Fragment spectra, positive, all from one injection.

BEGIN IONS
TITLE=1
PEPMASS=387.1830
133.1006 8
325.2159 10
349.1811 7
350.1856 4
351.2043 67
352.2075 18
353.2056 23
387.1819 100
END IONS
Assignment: Losses from the precursor: HCl to 351.2043. Low-mass fragments fit 133.1006 C10H13+. Elutes at 8.2 min.

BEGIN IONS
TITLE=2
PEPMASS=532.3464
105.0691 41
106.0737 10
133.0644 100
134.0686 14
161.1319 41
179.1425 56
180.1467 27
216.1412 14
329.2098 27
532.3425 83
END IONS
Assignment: Low-mass fragments fit 161.1319 C12H17+, 105.0691 C8H9+. Elutes at 10.1 min.

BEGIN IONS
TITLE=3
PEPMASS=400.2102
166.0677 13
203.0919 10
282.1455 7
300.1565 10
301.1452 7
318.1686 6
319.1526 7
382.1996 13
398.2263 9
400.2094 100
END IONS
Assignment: Losses from the precursor: H2O to 382.1996. Elutes at 4.4 min.

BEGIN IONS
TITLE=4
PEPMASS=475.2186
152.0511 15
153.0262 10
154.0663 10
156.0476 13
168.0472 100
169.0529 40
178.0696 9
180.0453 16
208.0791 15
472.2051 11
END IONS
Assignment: Unknown. Elutes at 3.2 min.

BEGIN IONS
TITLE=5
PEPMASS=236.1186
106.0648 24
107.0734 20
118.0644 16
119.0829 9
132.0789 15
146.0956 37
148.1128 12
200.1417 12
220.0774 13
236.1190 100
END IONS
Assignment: Tentative formulas, best first: C15H14N3+ 0.82. If right, neutral C15H13N3, [M+H]+. Under C15H14N3+: assigned ions: 118.0644 C8H8N+, 106.0648 C7H8N+. Elutes at 3.0 min.

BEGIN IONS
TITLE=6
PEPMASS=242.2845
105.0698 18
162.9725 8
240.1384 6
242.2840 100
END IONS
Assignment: Composition C16H36N+; not identified further. Elutes at 5.3 min.

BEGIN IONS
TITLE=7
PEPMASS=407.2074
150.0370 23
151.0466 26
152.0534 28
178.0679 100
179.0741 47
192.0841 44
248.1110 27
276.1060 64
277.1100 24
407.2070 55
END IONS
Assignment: No annotation. Elutes at 5.1 min.

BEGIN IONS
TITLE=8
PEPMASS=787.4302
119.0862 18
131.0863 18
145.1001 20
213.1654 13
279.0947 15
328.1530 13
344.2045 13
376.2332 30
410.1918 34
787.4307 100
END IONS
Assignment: Low-mass fragments fit 131.0863 C10H11+, 119.0862 C9H11+. Elutes at 9.5 min.

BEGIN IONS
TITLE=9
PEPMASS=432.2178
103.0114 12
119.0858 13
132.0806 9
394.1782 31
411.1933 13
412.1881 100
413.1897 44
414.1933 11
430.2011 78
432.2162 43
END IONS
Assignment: Tentative composition C22H35NNaO4S+. This ion alone may not settle the call. Elutes at 2.9 min.

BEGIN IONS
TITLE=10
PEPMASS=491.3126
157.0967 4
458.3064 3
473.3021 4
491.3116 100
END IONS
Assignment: Tentative composition C27H43N2O6+. Estimated probability 0.62. Elutes at 9.0 min.
Peak formulas, by exact mass: m/z 491.3116 precursor; m/z 473.3021 C27H41N2O5+ (H2O lost); m/z 157.0967 C7H13N2O2+
Structure candidates for C27H42N2O6 [M+H]+, most likely first: 26% CC(C=CC1OC(CC(N)=O)CC2(CO2)C1C)=CCC1OC(C)C(NC(=O)C=CC(C)O)CC1C; 3% CC(C=CC1OC(CC(N)=O)CC2(CO2)C1O)=CCC1OC(C)C(NC(=O)C=CC(C)C)CC1C; 71% none of these

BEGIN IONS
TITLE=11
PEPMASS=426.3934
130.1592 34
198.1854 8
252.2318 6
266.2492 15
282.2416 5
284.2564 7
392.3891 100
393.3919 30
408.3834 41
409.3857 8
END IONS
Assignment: C26H52NO3+; most likely C26H51NO3 as [M+H]+. No structure assigned. Elutes at 9.4 min.

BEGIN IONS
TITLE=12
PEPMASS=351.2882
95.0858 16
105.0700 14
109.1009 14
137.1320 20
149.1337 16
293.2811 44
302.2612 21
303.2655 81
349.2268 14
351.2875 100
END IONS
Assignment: Low-mass fragments fit 137.1320 C10H17+, 109.1009 C8H13+, 105.0700 C8H9+, 95.0858 C7H11+. Elutes at 8.8 min.

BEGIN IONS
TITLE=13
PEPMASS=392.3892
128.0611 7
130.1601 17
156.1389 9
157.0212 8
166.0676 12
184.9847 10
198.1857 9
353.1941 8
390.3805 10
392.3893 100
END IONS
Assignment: Tentative composition C26H50NO+. Elutes at 9.3 min.

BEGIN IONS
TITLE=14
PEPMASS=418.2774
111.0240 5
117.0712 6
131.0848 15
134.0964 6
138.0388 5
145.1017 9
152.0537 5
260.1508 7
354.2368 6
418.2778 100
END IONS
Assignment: Low-mass fragments fit 145.1017 C11H13+, 134.0964 C9H12N+, 131.0848 C10H11+. Elutes at 5.0 min.

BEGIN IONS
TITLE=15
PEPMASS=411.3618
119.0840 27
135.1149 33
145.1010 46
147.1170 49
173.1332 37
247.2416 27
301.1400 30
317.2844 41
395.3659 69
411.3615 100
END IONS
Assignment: Composition C29H47O+; not identified further. Class: Steroids and steroid derivatives. Estimated probability 0.94. Elutes at 10.2 min.
Peak formulas, by exact mass: m/z 411.3615 precursor; m/z 317.2844 C22H37O+ (C7H10 lost); m/z 247.2416 C18H31+; m/z 173.1332 C13H17+; m/z 147.1170 C11H15+; m/z 145.1010 C11H13+

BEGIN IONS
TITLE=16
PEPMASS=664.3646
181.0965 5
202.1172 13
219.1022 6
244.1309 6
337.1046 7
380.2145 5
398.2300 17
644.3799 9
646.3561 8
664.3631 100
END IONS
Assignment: Losses from the precursor: H2O to 646.3561. Elutes at 8.4 min.

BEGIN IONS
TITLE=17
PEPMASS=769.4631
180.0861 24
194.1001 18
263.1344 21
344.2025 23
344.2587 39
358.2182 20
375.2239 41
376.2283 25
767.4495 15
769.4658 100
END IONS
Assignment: Unknown. Elutes at 5.8 min.

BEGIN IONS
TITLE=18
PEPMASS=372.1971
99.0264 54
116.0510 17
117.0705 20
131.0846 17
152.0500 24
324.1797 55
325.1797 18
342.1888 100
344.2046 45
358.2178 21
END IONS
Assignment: Low-mass fragments fit 117.0705 C9H9+. Elutes at 4.1 min.

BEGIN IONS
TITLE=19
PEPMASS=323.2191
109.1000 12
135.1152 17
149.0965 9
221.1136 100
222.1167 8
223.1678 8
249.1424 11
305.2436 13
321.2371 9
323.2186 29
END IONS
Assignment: No confident match or formula. Elutes at 6.8 min.

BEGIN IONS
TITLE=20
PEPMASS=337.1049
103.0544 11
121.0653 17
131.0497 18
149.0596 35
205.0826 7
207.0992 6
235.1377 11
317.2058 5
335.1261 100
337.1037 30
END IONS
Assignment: Tentative composition C18H18NaO5+. This ion alone may not settle the call. Elutes at 6.1 min.

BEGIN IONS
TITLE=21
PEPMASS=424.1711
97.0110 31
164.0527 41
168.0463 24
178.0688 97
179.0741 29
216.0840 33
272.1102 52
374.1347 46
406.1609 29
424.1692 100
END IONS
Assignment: Losses from the precursor: H2O to 406.1609. Elutes at 7.6 min.

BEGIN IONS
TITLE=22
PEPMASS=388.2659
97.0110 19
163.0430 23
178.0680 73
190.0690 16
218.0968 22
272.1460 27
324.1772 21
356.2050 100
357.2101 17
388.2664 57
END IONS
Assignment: Unknown. Elutes at 6.3 min.

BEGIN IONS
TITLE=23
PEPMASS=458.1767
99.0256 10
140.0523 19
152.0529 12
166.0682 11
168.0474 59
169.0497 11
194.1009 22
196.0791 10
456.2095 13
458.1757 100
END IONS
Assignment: Unassigned. Elutes at 4.1 min.

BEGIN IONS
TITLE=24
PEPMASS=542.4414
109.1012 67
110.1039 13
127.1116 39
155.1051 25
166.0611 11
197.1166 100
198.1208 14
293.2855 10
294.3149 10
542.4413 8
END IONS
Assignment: Tentative composition C31H60NO6+. Estimated probability 0.69. Elutes at 10.0 min.
Peak formulas, by exact mass: m/z 542.4413 precursor; m/z 294.3149 C20H40N+; m/z 293.2855 C20H37O+; m/z 197.1166 C11H17O3+; m/z 127.1116 C8H15O+; m/z 109.1012 C8H13+

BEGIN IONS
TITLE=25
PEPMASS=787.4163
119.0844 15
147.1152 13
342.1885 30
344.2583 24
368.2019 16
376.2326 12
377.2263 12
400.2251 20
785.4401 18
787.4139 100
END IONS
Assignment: No annotation. Elutes at 9.7 min.

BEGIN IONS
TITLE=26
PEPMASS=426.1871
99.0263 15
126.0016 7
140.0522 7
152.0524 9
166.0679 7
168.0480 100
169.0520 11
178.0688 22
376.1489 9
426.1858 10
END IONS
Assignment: Tentative formulas, best first: C21H33NO4PS+ 0.12. Elutes at 5.6 min.

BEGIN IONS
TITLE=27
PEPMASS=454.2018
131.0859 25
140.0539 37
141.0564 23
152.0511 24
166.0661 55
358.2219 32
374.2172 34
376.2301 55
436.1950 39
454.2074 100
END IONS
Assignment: Low-mass fragments fit 131.0859 C10H11+. Elutes at 2.9 min.

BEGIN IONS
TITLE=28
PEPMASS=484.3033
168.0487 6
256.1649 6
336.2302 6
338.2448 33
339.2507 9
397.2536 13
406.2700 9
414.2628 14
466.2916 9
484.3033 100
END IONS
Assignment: Losses from the precursor: H2O to 466.2916, C6H10O4 to 338.2448. Elutes at 6.4 min.

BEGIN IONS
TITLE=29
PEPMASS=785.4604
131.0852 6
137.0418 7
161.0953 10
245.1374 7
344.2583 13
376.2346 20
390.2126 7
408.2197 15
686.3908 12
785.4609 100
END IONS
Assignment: Low-mass fragments fit 131.0852 C10H11+. Elutes at 8.8 min.

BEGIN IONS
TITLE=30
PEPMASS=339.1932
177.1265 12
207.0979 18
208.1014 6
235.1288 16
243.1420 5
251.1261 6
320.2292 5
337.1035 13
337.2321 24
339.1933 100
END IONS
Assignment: C20H28NaO3+; most likely C20H28O3 as [M+Na]+. No structure assigned. Elutes at 6.5 min.

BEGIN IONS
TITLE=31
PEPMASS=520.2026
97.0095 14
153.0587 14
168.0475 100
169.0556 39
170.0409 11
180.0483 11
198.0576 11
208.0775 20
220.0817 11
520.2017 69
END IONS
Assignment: No annotation. Elutes at 3.1 min.

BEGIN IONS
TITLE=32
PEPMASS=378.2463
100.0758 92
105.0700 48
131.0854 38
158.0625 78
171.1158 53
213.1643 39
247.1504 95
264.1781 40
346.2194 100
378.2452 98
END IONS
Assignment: Tentative composition C22H36NO2S+. Estimated probability 0.58. Elutes at 6.4 min.
Peak formulas, by exact mass: m/z 378.2452 precursor; m/z 346.2194 C21H32NOS+ (CH4O lost); m/z 264.1781 C16H26NS+; m/z 247.1504 C16H23S+; m/z 213.1643 C16H21+; m/z 171.1158 C13H15+; m/z 158.0625 C7H12NOS+; m/z 131.0854 C10H11+; m/z 105.0700 C8H9+; m/z 100.0758 C5H10NO+

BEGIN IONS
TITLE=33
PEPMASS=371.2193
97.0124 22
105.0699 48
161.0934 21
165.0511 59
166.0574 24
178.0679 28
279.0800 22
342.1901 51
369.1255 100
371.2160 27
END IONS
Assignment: Tentative composition C21H32NaO4+. Much of the strong signal is not assigned to this ion. Elutes at 7.0 min.

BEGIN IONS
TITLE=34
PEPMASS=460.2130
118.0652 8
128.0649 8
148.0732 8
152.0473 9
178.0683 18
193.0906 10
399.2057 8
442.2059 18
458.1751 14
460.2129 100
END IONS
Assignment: Tentative composition C23H35NNaO5S+. This ion alone may not settle the call. Estimated probability 0.86. Elutes at 5.0 min.
Peak formulas, by exact mass: m/z 460.2129 precursor; m/z 178.0683 C10H12NS+; m/z 152.0473 C9H7NNa+; m/z 148.0732 C7H11NNaO+; m/z 118.0652 C8H8N+

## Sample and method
Source: Cyanobacteria
Instrument: maXis
Study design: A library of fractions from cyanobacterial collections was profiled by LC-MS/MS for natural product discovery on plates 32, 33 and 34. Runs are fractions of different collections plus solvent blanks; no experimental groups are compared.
Data set: Cyanobacteria Plate 32 33 34
